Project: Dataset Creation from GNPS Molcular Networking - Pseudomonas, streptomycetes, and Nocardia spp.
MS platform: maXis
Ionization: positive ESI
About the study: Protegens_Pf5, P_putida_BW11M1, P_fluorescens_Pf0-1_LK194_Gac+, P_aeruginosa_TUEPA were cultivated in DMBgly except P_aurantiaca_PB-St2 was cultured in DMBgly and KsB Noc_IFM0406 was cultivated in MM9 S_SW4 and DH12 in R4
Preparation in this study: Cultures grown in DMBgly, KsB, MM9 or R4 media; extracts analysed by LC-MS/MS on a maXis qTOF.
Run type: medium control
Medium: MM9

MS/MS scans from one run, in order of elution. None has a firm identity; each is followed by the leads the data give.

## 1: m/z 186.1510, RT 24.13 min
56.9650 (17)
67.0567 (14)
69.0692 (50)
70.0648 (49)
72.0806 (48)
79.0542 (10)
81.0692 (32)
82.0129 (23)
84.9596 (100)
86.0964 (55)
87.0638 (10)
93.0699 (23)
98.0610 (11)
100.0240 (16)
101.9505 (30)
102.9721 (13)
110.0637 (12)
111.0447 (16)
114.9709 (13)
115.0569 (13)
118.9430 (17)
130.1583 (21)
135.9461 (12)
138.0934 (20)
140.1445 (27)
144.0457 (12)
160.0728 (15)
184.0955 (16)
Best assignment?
Ion C10H20NO2+, likely [M+H]+ of C10H19NO2; structure open. Much of the strong signal is not assigned to this ion.

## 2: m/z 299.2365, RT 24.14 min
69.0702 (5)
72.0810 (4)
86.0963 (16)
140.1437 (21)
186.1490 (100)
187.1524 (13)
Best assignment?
Fragments with one fitting formula: 86.0963 C5H12N+, 69.0702 C5H9+. Formula candidates: C16H31N2O3+ (58% of fragment height). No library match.

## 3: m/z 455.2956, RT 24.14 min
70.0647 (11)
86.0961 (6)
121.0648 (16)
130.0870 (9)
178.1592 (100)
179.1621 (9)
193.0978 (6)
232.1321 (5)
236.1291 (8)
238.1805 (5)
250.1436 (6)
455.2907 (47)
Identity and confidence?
Ion formula probably C27H39N2O4+.
Peak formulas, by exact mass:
- 70.0647: C4H8N+
- 86.0961: C5H12N+
- 121.0648: C8H9O+
- 130.0870: C6H12NO2+
- 178.1592: C12H20N+
- 193.0978: C10H13N2O2+
- 236.1291: C13H18NO3+
- 238.1805: C14H24NO2+
- 250.1436: C14H20NO3+
- 455.2907: C27H39N2O4+ precursor

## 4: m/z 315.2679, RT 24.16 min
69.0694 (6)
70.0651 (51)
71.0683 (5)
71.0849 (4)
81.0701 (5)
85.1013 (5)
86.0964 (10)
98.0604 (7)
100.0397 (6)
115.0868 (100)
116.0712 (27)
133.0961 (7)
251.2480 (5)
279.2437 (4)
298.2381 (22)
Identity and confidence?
Likely Ornithine-C12:0, CCCCCCCCCCCC(=O)NC(CCCN)C(=O)O or a close isomer (C17H34N2O3, [M+H]+).
Structure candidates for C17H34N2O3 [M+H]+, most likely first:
- Ornithine-C12:0, CCCCCCCCCCCC(=O)NC(CCCN)C(=O)O, p=0.77
- not listed, p=0.23
Peak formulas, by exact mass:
- 69.0694: C5H9+
- 70.0651: C4H8N+
- 71.0849: C5H11+
- 81.0701: C6H9+
- 85.1013: C6H13+
- 86.0964: C5H12N+
- 98.0604: C5H8NO+
- 100.0397: C4H6NO2+
- 115.0868: C5H11N2O+
- 116.0712: C5H10NO2+ loss of C12H25NO
- 251.2480: C16H31N2+ loss of CH2O2 + H2O
- 279.2437: C17H31N2O+ loss of 2 H2O
- 298.2381: C17H32NO3+ loss of NH3

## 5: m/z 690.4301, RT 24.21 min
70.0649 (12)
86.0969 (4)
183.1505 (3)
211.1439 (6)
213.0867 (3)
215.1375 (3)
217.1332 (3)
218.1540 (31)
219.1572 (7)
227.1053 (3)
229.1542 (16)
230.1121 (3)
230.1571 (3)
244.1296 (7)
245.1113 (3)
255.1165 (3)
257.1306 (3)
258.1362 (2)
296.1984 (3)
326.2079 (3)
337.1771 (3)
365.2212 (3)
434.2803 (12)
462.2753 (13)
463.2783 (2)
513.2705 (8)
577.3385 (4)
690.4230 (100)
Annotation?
Fragments with one fitting formula: 86.0969 C5H12N+, 70.0649 C4H8N+. No confident formula. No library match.

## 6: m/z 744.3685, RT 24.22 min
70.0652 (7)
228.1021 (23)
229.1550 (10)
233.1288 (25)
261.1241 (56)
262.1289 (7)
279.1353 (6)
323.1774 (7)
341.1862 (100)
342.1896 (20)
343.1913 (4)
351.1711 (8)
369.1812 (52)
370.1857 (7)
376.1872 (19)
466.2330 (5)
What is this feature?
Fragments with one fitting formula: 70.0652 C4H8N+. No confident formula. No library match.

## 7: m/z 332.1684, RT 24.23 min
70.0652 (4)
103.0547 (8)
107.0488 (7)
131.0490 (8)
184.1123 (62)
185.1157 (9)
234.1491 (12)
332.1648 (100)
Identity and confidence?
Ion C22H22NO2+, likely [M]+ of C22H22NO2; structure open. Likely class: Phenylpropanoic acids.
Peak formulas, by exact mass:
- 70.0652: C4H8N+
- 103.0547: C8H7+
- 107.0488: C7H7O+
- 131.0490: C9H7O+
- 184.1123: C13H14N+ loss of C9H8O2
- 332.1648: C22H22NO2+ precursor

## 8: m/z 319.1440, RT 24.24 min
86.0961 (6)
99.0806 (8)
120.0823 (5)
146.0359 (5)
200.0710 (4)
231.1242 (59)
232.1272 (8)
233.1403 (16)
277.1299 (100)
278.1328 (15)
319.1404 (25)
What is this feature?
Neutral losses: C2H2O to 277.1299, C3H2O3 to 233.1403. Fragments with one fitting formula: 99.0806 C6H11O+, 86.0961 C5H12N+. Formula candidates: C15H19N4O4+ (70% of fragment height). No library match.
